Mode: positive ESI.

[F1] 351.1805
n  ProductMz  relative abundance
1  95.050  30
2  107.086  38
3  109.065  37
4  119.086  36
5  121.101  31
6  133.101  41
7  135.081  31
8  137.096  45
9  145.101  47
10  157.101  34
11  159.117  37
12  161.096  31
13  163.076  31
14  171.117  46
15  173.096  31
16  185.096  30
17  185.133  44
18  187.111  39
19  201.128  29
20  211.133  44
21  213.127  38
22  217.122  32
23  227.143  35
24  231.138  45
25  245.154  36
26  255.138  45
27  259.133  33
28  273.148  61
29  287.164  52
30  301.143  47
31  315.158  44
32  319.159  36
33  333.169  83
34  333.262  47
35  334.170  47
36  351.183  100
C19H27O6+; most likely C19H26O6 as [M+H]+. No structure assigned. Estimated probability 0.85. Retention time: 408 s.
Peak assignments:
- 351.183 precursor
- 259.133 C16H19O3+ (loss of C3H8O3)
- 255.138 C17H19O2+ (loss of C2H8O4)
- 245.154 C16H21O2+
- 231.138 C15H19O2+
- 217.122 C14H17O2+
- 213.127 C15H17O+
- 211.133 C12H19O3+
- 201.128 C14H17O+
- 187.111 C13H15O+
- 185.133 C14H17+
- 185.096 C13H13O+
- 173.096 C12H13O+
- 171.117 C13H15+
- 163.076 C10H11O2+
- 161.096 C11H13O+
- 159.117 C12H15+
- 157.101 C12H13+
- 137.096 C9H13O+
- 135.081 C9H11O+
- 121.101 C9H13+
- 119.086 C9H11+
- 109.065 C7H9O+
- 107.086 C8H11+
- 95.050 C6H7O+

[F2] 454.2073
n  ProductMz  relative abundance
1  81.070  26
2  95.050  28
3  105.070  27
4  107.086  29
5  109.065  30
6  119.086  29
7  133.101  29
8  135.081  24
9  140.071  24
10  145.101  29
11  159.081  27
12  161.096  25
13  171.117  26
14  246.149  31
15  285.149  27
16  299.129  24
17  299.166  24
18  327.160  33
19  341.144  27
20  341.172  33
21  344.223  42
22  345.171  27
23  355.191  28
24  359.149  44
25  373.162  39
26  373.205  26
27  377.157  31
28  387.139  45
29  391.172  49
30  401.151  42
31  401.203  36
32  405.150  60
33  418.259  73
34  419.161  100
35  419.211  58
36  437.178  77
The ion is C22H32NO9+. Retention time: 406 s.

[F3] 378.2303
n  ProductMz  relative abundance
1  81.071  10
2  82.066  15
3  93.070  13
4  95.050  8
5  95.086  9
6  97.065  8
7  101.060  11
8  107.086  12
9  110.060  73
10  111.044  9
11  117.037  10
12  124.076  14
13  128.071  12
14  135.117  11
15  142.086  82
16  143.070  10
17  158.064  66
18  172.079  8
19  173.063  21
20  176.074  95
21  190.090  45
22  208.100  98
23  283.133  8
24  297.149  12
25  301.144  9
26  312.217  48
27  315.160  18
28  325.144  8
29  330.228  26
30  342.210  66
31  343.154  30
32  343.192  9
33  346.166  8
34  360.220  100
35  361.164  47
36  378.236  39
C18H36NO5S+; most likely C18H35NO5S as [M+H]+. No structure assigned. Estimated probability 0.77. Retention time: 407 s.
Peak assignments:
- 378.236 precursor
- 360.220 C18H34NO4S+ (loss of H2O)
- 342.210 C18H32NO3S+ (loss of 2 H2O)
- 330.228 C17H32NO5+ (loss of CH4S)
- 312.217 C17H30NO4+ (loss of CH6OS)
- 208.100 C8H18NO3S+
- 190.090 C8H16NO2S+
- 176.074 C7H14NO2S+
- 173.063 C8H13O2S+
- 172.079 C8H14NOS+
- 158.064 C7H12NOS+
- 143.070 C7H11O3+
- 142.086 C7H12NO2+
- 135.117 C10H15+
- 128.071 C6H10NO2+
- 124.076 C7H10NO+
- 117.037 C5H9OS+
- 111.044 C6H7O2+
- 110.060 C6H8NO+
- 107.086 C8H11+
- 101.060 C5H9O2+
- 97.065 C6H9O+
- 95.086 C7H11+
- 95.050 C6H7O+
- 93.070 C7H9+
- 82.066 C5H8N+
- 81.071 C6H9+

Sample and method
Source given for the study: environmental samples
Mass spectrometer: Q Exactive
Study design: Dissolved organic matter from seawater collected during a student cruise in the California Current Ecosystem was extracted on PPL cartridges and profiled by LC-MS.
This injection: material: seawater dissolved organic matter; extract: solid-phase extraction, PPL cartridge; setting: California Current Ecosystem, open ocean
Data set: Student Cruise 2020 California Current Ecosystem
